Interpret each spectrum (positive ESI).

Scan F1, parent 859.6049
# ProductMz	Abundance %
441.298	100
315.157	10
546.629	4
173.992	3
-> [2M+Na]+ of C26H42O4; a weak lead is Diisononyl phthalate, CC(C)CCCCCCOC(=O)c1ccccc1C(=O)OCCCCCCC(C)C or something close to it. Class: Benzene and substituted derivatives. Another ion of the same compound would help confirm this. Estimated probability 0.57. It comes off at 955 s.
Peaks:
  441.298 C28H41O4+

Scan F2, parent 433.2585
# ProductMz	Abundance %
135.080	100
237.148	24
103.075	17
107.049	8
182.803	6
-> Ion C25H37O6+, likely [M+H]+ of C25H36O6; structure open. Estimated probability 0.88. It comes off at 878 s.
Chance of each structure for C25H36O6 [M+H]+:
  COCC(O)COc1ccc(C(C)(C)c2ccc(OCC(O)COC(C)C)cc2)cc1, p=0.12
  CCOCC(O)COc1ccc(C(C)(C)c2ccc(OCC(O)COCC)cc2)cc1, p=0.06
  CC(CO)(CO)COc1ccc(C(C)(C)c2ccc(OCC(C)(CO)CO)cc2)cc1, p=0.05
  COCCOCCOc1ccc(C(C)(C)c2ccc(OCCOCCOC)cc2)cc1, p=0.04
  CCOCC(O)COc1ccc(C(C)(C)c2ccc(OC(CO)COCC)cc2)cc1, p=0.04
  other, p=0.69
Peaks:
  103.075 C5H11O2+
  107.049 C7H7O+
  135.080 C9H11O+
  237.148 C14H21O3+

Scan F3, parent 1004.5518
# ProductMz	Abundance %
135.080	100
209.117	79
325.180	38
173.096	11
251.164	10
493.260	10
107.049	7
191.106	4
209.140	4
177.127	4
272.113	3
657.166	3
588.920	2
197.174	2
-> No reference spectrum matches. No confident formula. Fragments with one fitting formula: 135.080 C9H11O+, 107.049 C7H7O+. It comes off at 1008 s.

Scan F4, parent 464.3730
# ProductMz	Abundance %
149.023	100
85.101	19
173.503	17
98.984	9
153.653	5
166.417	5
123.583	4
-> Best ion formula, uncertain: C28H50NO4+. Class: Benzene and substituted derivatives. Estimated probability 0.77. It comes off at 962 s.
Chance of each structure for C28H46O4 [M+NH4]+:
  Didecyl phthalate, CCCCCCCCCCOC(=O)c1ccccc1C(=O)OCCCCCCCCCC, p=0.30
  other, p=0.70
Peaks:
  85.101 C6H13+
  149.023 C8H5O3+

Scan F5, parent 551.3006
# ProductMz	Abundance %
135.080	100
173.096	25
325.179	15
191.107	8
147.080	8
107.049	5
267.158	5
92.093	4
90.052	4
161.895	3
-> Best ion formula, uncertain: C33H43O7+. Class: Benzene and substituted derivatives. Estimated probability 0.64. It comes off at 896 s.
Peaks:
  107.049 C7H7O+
  135.080 C9H11O+
  147.080 C10H11O+
  173.096 C12H13O+
  191.107 C12H15O2+
  267.158 C15H23O4+
  325.179 C21H25O3+

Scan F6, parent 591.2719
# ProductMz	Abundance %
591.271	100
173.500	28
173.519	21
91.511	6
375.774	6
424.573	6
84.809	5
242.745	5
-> The ion is C36H40NaO6+. Another ion of the same compound would help confirm this. It comes off at 952 s.

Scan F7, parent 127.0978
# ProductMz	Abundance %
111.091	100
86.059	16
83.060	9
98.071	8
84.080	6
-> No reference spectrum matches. No confident formula. Fragments with one fitting formula: 98.071 C4H8N3+, 86.059 C4H8NO+, 84.080 C5H10N+, 83.060 C4H7N2+. It comes off at 1000 s.

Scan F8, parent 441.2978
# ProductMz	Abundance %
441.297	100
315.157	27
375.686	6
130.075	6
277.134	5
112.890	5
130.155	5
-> Best ion formula, uncertain: C26H42NaO4+. It comes off at 930 s.

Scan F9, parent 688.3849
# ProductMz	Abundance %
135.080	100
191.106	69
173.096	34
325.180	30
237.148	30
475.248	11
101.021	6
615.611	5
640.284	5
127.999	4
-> Best ion formula, uncertain: C41H54NO8+. Estimated probability 0.71. It comes off at 973 s.
Peaks:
  135.080 C9H11O+
  173.096 C12H13O+
  191.106 C12H15O2+
  237.148 C14H21O3+

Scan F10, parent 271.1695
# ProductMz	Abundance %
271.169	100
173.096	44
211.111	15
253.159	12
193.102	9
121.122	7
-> Ion C18H23O2+, likely [M+H]+ of C18H22O2; structure open. Estimated probability 0.78. It comes off at 922 s.
Chance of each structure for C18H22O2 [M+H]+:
  Trenbolone, CC12C=CC3=C4CCC(=O)C=C4CCC3C1CCC2O, p=0.34
  COc1ccc2c(c1)CCC1C2CCC2C(=O)CCC21, p=0.05
  other, p=0.61
Peaks:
  173.096 C12H13O+ (loss of C6H10O)
  211.111 C15H15O+ (loss of C3H8O)
  271.169 C18H23O2+ precursor

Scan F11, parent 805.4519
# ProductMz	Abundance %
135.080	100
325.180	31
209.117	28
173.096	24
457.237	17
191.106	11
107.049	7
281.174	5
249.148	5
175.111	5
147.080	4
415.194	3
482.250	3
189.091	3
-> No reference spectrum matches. No confident formula. Fragments with one fitting formula: 135.080 C9H11O+, 107.049 C7H7O+. It comes off at 978 s.

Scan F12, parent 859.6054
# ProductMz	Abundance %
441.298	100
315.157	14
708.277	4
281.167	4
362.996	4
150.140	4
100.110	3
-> Best ion formula, uncertain: C52H84NaO8+. Estimated probability 0.67. It comes off at 1024 s.
Peaks:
  315.157 C19H23O4+
  441.298 C28H41O4+

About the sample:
Source: Sorghum bicolor
Mass spectrometer: Orbitrap Fusion
Sample: material: root; strain: accession PI29; method: HSS T3 reversed-phase LC, positive ESI, Orbitrap Fusion
Title: Sorghum Root Metabolomics
Tags: Sorghum, root, plant
Repository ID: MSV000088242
